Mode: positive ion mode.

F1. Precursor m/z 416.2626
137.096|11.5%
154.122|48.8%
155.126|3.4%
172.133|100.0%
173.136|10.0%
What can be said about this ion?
Tentative composition C21H38NO7+. Retention 71 s.
Annotated peaks: 137.096: C9H13O+; 154.122: C9H16NO+; 172.133: C9H18NO2+

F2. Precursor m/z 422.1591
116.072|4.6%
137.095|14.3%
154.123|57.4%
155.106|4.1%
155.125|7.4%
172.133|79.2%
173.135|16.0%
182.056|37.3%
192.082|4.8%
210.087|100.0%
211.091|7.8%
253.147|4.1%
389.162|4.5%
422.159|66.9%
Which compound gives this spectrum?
Tentative composition C19H25ClN5O4+. Retention 75 s.
Annotated peaks: 137.095: C9H13O+; 154.123: C9H16NO+; 155.106: C9H15O2+; 172.133: C9H18NO2+; 182.056: C7H8N3O3+; 192.082: C14H10N+; 253.147: C14H22ClN2+; 422.159: precursor
Candidates for C19H24ClN5O4 [M+H]+, with the chance of each: O=c1n(CCCN2CCN(c3ccc(O)c(Cl)c3)CC2)nc2n1C=CC(O)C2O 31%; none of these 69%

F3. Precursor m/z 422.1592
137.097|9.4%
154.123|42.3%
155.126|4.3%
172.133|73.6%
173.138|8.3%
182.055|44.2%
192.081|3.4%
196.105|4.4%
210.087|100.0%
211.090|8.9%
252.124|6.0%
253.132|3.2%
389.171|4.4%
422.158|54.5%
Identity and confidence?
Tentative composition C19H25ClN5O4+. Retention 76 s.
Annotated peaks: 154.123: C9H16NO+; 172.133: C9H18NO2+; 182.055: C7H8N3O3+; 422.158: precursor
Candidates for C19H24ClN5O4 [M+H]+, with the chance of each: O=c1n(CCCN2CCN(c3ccc(O)c(Cl)c3)CC2)nc2n1C=CC(O)C2O 31%; none of these 69%

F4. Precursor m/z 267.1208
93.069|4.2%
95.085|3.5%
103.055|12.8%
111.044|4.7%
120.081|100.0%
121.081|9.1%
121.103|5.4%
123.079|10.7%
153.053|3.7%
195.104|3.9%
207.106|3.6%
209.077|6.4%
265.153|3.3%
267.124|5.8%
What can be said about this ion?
Small ions: 120.081 C8H10N+, 103.055 C8H7+. Retention 98 s.

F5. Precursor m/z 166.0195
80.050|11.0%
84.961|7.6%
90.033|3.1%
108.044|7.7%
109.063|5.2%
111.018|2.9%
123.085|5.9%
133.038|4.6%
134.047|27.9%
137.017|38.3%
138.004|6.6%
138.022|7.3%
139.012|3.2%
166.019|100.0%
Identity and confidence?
Small ions: 111.018 C4H3N2O2+, 90.033 C6H4N+. Retention 101 s.

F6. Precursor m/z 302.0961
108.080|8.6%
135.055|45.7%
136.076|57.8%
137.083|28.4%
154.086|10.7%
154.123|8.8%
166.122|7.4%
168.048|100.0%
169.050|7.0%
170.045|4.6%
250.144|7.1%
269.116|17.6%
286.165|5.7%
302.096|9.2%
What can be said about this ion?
Tentatively Cc1c[nH]c(CSc2nc3ccc(O)cc3[nH]2)c(C)c1=O (C15H15N3O2S, [M+H]+). Class: Benzimidazoles. Retention 102 s.
Annotated peaks: 108.080: C7H10N+; 135.055: C7H7N2O+; 136.076: C8H10NO+; 137.083: C8H11NO+•; 154.086: C8H12NO2+; 168.048: C8H10NOS+; 269.116: C15H15N3O2+•; 302.096: precursor
Candidates for C15H15N3O2S [M+H]+, with the chance of each: Cc1c[nH]c(CSc2nc3ccc(O)cc3[nH]2)c(C)c1=O 56%; COc1ccnc(CSc2nc3c(O)cccc3[nH]2)c1C (in silico) 4%; none of these 40%

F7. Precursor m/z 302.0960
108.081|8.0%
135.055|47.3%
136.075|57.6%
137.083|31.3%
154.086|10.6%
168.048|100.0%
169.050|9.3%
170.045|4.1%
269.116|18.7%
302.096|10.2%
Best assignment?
Tentatively Cc1c[nH]c(CSc2nc3ccc(O)cc3[nH]2)c(C)c1=O (C15H15N3O2S, [M+H]+). Class: Benzimidazoles. Retention 107 s.
Annotated peaks: 108.081: C7H10N+; 135.055: C7H7N2O+; 136.075: C8H10NO+; 137.083: C8H11NO+•; 154.086: C8H12NO2+; 168.048: C8H10NOS+; 269.116: C15H15N3O2+•; 302.096: precursor
Candidates for C15H15N3O2S [M+H]+, with the chance of each: Cc1c[nH]c(CSc2nc3ccc(O)cc3[nH]2)c(C)c1=O 57%; COc1ccnc(CSc2nc3c(O)cccc3[nH]2)c1C (in silico) 4%; none of these 39%

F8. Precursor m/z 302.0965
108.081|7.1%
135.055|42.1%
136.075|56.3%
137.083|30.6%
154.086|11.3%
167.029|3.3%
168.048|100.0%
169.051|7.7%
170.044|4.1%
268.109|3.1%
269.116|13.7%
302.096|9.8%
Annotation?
Tentatively Cc1c[nH]c(CSc2nc3ccc(O)cc3[nH]2)c(C)c1=O (C15H15N3O2S, [M+H]+). Class: Benzimidazoles. Retention 108 s.
Annotated peaks: 108.081: C7H10N+; 135.055: C7H7N2O+; 136.075: C8H10NO+; 137.083: C8H11NO+•; 154.086: C8H12NO2+; 168.048: C8H10NOS+; 269.116: C15H15N3O2+•; 302.096: precursor
Candidates for C15H15N3O2S [M+H]+, with the chance of each: Cc1c[nH]c(CSc2nc3ccc(O)cc3[nH]2)c(C)c1=O 57%; COc1ccnc(CSc2nc3c(O)cccc3[nH]2)c1C (in silico) 4%; none of these 39%

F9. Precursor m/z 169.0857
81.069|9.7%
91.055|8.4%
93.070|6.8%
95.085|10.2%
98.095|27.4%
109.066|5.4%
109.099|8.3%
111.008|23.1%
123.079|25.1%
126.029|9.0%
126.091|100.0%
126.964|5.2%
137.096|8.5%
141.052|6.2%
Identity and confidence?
Ion C9H13O3+, likely [M+H]+ of C9H12O3; structure open. Much of the strong signal is not assigned to this ion. Retention 119 s.

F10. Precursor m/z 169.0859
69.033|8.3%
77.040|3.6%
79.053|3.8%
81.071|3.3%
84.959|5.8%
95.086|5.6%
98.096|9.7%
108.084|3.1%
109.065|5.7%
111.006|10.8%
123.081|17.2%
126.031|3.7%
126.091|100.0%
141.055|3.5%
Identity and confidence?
Ion C9H13O3+, likely [M+H]+ of C9H12O3; structure open. Much of the strong signal is not assigned to this ion. Retention 120 s.

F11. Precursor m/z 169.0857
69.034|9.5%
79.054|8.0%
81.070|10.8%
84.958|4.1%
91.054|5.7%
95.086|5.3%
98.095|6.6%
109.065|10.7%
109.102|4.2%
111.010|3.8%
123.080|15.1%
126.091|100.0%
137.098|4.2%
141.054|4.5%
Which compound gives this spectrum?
Ion C9H13O3+, likely [M+H]+ of C9H12O3; structure open. Much of the strong signal is not assigned to this ion. Retention 122 s.

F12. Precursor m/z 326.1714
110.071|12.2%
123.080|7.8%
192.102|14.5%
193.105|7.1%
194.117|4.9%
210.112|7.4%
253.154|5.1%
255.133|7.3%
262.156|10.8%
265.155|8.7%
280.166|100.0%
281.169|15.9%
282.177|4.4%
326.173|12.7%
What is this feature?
Ion C15H24N3O5+, likely [M+H]+ of C15H23N3O5; structure open. Class: Carboxylic acids and derivatives. Retention 122 s.
Annotated peaks: 110.071: C5H8N3+; 192.102: C11H14NO2+; 194.117: C11H16NO2+; 210.112: C11H16NO3+; 253.154: C13H21N2O3+; 255.133: C12H19N2O4+; 262.156: C14H20N3O2+; 265.155: C14H21N2O3+; 280.166: C14H22N3O3+; 326.173: precursor
Candidates for C15H23N3O5 [M+H]+, with the chance of each: O=C(O)CCCCCCCC(=O)NC(Cc1cnc[nH]1)C(=O)O (in silico) 20%; none of these 80%

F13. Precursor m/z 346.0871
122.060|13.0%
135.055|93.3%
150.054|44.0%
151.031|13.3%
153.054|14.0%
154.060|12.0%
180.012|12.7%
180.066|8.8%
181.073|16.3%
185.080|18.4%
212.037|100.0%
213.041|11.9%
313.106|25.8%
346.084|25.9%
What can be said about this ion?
Ion C16H16N3O4S+, likely [M+H]+ of C16H15N3O4S; structure open. Class: Benzimidazoles. Retention 130 s.
Annotated peaks: 122.060: C7H8NO+; 135.055: C7H7N2O+; 150.054: C8H8NO2+; 151.031: C7H7N2S+; 153.054: C8H9O3+; 154.060: C6H8N3O2+; 180.012: C8H6NO2S+; 180.066: C9H10NO3+; 181.073: C9H11NO3+•; 212.037: C9H10NO3S+; 313.106: C16H15N3O4+•; 346.084: precursor

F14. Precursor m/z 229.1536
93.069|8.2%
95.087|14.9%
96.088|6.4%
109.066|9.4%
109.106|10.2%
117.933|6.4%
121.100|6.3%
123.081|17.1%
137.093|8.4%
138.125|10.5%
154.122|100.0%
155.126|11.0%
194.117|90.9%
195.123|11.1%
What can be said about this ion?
Ion C11H21N2O3+, likely [M+H]+ of C11H20N2O3; structure open. Class: Carboxylic acids and derivatives. Retention 130 s.
Annotated peaks: 93.069: C7H9+; 121.100: C9H13+; 137.093: C4H13N2O3+; 154.122: C9H16NO+; 194.117: C11H16NO2+
Candidates for C11H20N2O3 [M+H]+, with the chance of each: 2-[1-[[(2-aminoacetyl)amino]methyl]cyclohexyl]acetic acid, NCC(=O)NCC1(CC(=O)O)CCCCC1 27%; none of these 73%

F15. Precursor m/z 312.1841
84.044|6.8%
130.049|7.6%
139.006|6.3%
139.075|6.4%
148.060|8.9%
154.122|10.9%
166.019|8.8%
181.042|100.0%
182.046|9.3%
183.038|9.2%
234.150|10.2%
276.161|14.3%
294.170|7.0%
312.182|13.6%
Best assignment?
Precursor loses 2 H2O to 276.161. Small ions: 84.044 C4H6NO+. Retention 164 s.

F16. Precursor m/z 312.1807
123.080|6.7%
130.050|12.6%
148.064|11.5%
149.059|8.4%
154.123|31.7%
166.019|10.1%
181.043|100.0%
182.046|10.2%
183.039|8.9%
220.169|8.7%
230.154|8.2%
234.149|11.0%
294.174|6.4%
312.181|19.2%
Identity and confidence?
The ion is C16H26NO5+. This scan alone may not settle the call. Much of the strong signal is not assigned to this ion. Retention 165 s.

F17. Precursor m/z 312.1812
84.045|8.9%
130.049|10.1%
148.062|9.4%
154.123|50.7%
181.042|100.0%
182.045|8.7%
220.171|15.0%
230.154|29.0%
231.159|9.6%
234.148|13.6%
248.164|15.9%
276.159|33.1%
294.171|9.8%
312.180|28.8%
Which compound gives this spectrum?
The ion is C16H26NO5+. This scan alone may not settle the call. Retention 168 s.
Annotated peaks: 84.045: C4H6NO+; 130.049: C5H8NO3+; 154.123: C9H16NO+; 230.154: C15H20NO+; 234.148: C14H20NO2+; 248.164: C15H22NO2+; 276.159: C16H22NO3+; 294.171: C16H24NO4+; 312.180: precursor

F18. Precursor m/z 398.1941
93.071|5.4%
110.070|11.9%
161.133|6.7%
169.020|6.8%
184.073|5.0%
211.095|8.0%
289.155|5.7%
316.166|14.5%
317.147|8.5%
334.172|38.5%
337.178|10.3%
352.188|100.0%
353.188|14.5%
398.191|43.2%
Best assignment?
Tentative composition C18H28N3O7+. Retention 173 s.
Annotated peaks: 93.071: C7H9+; 110.070: C5H8N3+; 161.133: C12H17+; 211.095: C11H15O4+; 289.155: C16H21N2O3+; 316.166: C17H22N3O3+; 352.188: C17H26N3O5+; 398.191: precursor

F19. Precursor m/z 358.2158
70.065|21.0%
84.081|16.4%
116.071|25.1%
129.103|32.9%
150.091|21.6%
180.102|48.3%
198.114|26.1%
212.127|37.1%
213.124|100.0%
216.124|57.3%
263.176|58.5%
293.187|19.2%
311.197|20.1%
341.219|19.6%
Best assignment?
Small ions: 129.103 C6H13N2O+, 116.071 C5H10NO2+, 84.081 C5H10N+, 70.065 C4H8N+. Tentative formulas, best first: C17H32N3O3S+ 0.11. Retention 186 s.

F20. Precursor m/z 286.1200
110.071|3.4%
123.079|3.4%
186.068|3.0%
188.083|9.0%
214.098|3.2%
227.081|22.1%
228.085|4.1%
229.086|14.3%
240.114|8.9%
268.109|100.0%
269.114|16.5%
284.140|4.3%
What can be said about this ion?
Precursor loses H2O to 268.109. Tentative formulas, best first: C15H16N3O3+ 0.56; C14H21ClNO3+ 0.10. If right, neutral C15H15N3O3, [M+H]+. Under C15H16N3O3+: fragments: 268.109 C15H14N3O2+, 240.114 C14H14N3O+, 229.086 C14H13O3+, 227.081 C13H11N2O2+. Retention 194 s.

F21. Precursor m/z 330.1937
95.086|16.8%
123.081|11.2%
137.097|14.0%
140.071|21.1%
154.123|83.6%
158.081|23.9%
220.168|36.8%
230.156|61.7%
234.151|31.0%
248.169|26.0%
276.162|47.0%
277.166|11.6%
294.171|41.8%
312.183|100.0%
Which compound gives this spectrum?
Precursor loses H2O to 312.183, 2 H2O to 294.171, 3 H2O to 276.162. Small ions: 154.123 C9H16NO+, 95.086 C7H11+. Retention 196 s.

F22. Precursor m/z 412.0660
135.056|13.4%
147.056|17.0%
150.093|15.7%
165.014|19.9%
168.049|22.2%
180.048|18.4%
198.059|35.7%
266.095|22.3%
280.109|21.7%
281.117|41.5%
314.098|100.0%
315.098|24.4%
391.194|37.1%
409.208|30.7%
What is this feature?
Ion C16H18N3O6S2+, likely [M+H]+ of C16H17N3O6S2; structure open. Retention 198 s.

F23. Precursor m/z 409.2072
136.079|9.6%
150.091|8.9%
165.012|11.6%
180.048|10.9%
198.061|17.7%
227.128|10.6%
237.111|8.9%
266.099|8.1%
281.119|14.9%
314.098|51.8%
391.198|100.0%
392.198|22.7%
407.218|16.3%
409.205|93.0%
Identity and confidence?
Tentative composition C19H29N4O6+. This scan alone may not settle the call. Retention 199 s.

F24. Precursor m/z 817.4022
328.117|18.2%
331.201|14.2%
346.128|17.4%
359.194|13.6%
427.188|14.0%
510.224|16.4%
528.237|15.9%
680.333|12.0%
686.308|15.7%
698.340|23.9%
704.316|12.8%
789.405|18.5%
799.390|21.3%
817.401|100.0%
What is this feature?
Precursor loses H2O to 799.390, CO to 789.405. Retention 209 s.

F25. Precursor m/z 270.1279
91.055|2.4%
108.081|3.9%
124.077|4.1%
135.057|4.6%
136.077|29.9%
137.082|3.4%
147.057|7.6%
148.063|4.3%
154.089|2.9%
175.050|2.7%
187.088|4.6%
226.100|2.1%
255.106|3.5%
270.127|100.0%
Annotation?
Small ions: 108.081 C7H10N+, 91.055 C7H7+. Retention 211 s.

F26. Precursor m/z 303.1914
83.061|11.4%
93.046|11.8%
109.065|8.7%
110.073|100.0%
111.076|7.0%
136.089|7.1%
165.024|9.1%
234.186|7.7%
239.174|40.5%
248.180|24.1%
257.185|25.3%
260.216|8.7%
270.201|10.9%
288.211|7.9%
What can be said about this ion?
Precursor loses CH2O2 to 257.185, CH2O2 + H2O to 239.174. Small ions: 83.061 C4H7N2+. Tentative formulas, best first: C14H27N2O5+ 0.45. Retention 218 s.

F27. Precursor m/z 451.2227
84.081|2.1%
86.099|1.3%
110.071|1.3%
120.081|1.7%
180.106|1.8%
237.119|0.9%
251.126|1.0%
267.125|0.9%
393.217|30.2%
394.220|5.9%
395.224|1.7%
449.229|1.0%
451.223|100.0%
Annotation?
Tentative composition C26H31N2O5+. Retention 219 s.
Annotated peaks: 84.081: C5H10N+; 120.081: C8H10N+; 393.217: C24H29N2O3+; 451.223: precursor

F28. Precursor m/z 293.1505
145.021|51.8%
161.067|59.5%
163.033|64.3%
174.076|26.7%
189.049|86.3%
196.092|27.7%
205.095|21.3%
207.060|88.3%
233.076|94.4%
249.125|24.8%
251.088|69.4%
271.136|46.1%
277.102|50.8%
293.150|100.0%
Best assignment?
Unknown. Retention 233 s.

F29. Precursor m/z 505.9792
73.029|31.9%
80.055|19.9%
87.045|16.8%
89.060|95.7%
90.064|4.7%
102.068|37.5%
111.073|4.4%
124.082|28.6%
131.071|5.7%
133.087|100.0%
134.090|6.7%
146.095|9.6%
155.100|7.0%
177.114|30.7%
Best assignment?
Small ions: 89.060 C4H9O2+, 87.045 C4H7O2+, 73.029 C3H5O2+. Retention 273 s.

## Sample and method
Source: Homo sapiens
Instrument: maXis
Study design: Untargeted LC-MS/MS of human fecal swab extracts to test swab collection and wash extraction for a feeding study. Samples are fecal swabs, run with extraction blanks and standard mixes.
Material: feces (swab extract)
Extract: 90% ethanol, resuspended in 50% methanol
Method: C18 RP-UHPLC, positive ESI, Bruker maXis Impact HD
Title: feeding study
